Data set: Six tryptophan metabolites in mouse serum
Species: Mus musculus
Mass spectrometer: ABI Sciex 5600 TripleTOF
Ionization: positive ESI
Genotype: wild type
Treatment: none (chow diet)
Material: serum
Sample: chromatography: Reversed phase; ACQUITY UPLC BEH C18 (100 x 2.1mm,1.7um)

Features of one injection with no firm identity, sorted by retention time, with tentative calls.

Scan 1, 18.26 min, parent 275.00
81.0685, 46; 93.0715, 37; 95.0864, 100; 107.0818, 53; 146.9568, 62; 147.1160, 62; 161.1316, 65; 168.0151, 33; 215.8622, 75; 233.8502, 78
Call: Reads as inorganic or metal-containing ion. A better scan would help confirm this.

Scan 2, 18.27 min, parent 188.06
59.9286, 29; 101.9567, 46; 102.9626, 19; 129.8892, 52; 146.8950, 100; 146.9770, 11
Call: Reads as inorganic or metal-containing ion.

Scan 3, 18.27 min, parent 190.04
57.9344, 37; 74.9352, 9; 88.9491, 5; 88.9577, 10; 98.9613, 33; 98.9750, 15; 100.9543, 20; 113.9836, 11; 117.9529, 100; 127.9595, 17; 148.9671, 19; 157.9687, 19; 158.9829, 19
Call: Reads as inorganic or metal-containing ion.

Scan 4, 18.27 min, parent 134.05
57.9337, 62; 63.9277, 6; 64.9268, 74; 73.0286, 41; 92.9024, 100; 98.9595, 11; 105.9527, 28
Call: Reads as inorganic or metal-containing ion.

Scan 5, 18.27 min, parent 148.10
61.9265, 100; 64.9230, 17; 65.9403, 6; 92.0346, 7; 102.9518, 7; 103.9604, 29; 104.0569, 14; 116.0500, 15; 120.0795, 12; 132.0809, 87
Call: Reads as inorganic or metal-containing ion.

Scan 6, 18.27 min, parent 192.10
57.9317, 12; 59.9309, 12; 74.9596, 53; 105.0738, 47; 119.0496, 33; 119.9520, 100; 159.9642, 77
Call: Reads as inorganic or metal-containing ion. A better scan would help confirm this.

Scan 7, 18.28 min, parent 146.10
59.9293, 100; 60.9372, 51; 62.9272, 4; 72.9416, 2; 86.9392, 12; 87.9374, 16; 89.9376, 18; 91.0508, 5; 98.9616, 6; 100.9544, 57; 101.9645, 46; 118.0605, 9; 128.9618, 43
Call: Reads as inorganic or metal-containing ion.

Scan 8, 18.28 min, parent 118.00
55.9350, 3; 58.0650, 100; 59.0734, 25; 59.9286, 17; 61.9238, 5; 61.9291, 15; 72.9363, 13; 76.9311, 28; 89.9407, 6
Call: Reads as inorganic or metal-containing ion. A better scan would help confirm this.

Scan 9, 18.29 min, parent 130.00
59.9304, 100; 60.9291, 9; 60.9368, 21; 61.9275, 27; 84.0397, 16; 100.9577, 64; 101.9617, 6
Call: Reads as inorganic or metal-containing ion.

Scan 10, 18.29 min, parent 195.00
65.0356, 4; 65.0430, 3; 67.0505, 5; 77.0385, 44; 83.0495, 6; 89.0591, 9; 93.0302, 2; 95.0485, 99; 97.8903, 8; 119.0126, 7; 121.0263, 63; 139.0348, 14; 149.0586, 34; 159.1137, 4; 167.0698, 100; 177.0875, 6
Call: No confident formula. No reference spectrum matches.

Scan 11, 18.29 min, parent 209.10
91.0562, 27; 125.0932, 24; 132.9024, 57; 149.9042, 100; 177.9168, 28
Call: Reads as inorganic or metal-containing ion. A better scan would help confirm this.

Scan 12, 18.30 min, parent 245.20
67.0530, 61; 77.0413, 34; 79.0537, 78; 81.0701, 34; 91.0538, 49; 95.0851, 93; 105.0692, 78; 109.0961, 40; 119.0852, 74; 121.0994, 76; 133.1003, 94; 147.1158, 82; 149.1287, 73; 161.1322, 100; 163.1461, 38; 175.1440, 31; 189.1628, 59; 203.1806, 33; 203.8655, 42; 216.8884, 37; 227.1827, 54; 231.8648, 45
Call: Reads as inorganic or metal-containing ion. A better scan would help confirm this.

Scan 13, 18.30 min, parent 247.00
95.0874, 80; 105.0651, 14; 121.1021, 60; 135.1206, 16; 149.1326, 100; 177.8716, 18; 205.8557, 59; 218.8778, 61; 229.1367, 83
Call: Reads as inorganic or metal-containing ion. A better scan would help confirm this.

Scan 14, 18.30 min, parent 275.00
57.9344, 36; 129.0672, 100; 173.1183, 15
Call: Reads as inorganic or metal-containing ion. A better scan would help confirm this.

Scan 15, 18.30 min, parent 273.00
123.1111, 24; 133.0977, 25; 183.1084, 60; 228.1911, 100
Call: Reads as inorganic or metal-containing ion. A better scan would help confirm this.

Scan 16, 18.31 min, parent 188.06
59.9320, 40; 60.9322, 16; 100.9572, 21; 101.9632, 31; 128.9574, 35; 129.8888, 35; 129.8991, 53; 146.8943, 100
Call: Reads as inorganic or metal-containing ion.

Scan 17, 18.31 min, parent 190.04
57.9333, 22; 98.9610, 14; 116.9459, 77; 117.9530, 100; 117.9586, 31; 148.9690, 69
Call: Reads as inorganic or metal-containing ion. A better scan would help confirm this.

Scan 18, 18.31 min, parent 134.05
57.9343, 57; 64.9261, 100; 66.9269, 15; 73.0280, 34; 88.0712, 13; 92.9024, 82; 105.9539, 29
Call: Reads as inorganic or metal-containing ion.

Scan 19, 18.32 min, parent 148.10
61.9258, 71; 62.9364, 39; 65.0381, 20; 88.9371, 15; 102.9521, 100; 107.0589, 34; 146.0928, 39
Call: Reads as inorganic or metal-containing ion. A better scan would help confirm this.

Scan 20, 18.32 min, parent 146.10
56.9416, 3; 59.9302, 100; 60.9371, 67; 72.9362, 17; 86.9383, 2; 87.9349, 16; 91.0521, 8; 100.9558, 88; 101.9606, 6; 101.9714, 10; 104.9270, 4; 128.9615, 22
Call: Reads as inorganic or metal-containing ion.

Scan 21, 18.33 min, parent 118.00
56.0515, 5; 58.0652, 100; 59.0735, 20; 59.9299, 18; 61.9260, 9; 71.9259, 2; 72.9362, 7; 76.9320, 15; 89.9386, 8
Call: Reads as inorganic or metal-containing ion. A better scan would help confirm this.

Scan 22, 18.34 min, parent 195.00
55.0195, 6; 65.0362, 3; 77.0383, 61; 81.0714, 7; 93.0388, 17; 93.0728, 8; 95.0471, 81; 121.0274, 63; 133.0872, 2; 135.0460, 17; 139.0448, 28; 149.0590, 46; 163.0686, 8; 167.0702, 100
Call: No confident formula. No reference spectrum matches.
